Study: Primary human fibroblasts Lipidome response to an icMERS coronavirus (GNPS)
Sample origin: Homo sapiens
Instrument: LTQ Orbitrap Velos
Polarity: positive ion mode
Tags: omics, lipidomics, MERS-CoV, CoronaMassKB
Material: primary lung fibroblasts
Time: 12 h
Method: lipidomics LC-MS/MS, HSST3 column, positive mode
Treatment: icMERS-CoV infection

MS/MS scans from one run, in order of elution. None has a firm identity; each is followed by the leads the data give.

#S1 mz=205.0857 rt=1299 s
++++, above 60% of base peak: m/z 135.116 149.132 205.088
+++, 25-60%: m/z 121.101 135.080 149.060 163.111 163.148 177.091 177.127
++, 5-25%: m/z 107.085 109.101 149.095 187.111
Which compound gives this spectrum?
Composition C12H13O3+; not identified further.

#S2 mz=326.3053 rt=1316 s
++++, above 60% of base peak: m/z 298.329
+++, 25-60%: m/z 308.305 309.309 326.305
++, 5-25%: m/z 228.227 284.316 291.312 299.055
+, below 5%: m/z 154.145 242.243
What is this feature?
Tentative composition C20H40NO2+. Much of the strong signal is not assigned to this ion.

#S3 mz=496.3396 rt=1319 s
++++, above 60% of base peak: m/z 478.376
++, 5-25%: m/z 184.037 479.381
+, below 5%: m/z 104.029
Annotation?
Composition C24H51NO7P+; not identified further. A better scan would help confirm this. Much of the strong signal is not assigned to this ion.

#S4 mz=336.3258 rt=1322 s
++++, above 60% of base peak: m/z 301.288 [C22H37+ (H2O + NH3 lost)] 319.299 [C22H39O+ (NH3 lost)] 336.325 [C22H42NO+ (precursor)]
++, 5-25%: m/z 95.085 [C7H11+] 97.101 [C7H13+] 109.101 [C8H13+] 111.117 [C8H15+] 114.091 [C6H12NO+] 121.101 [C9H13+] 123.117 [C9H15+] 128.107 [C7H14NO+] 135.116 [C10H15+] 137.132 [C10H17+] 142.122 [C8H16NO+]
Best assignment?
A weak lead: FA 22:2 amide, C22H41NO, [M+H]+.

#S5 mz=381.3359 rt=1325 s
++++, above 60% of base peak: m/z 109.101 [C8H13+] 363.325 [C24H43O2+ (H2O lost)]
+++, 25-60%: m/z 123.117 [C9H15+] 151.148 [C11H19+]
++, 5-25%: m/z 95.085 [C7H11+] 97.101 [C7H13+] 111.080 [C7H11O+] 111.117 [C8H15+] 137.132 [C10H17+] 140.143 149.132 [C11H17+] 163.148 [C12H19+] 191.179 [C14H23+] 345.314 [C24H41O+ (2 H2O lost)]
What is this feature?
Likely formula C24H44O3 ([M+H]+, ion C24H45O3+).

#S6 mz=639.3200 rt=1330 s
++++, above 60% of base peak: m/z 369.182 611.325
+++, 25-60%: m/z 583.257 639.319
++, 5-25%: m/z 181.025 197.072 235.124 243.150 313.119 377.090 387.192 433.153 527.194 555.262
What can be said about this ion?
Neutral losses: CO to 611.325, C4H8 to 583.257. Formula: undetermined. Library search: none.

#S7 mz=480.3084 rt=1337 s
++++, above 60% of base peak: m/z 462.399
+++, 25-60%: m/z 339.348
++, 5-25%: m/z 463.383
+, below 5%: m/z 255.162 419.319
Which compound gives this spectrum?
Composition C23H47NO7P+; not identified further. A better scan would help confirm this. Much of the strong signal is not assigned to this ion.

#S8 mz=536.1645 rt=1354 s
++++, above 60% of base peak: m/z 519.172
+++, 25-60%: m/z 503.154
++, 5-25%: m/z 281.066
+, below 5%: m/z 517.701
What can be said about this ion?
Reads as siloxane background ion. A better scan would help confirm this.
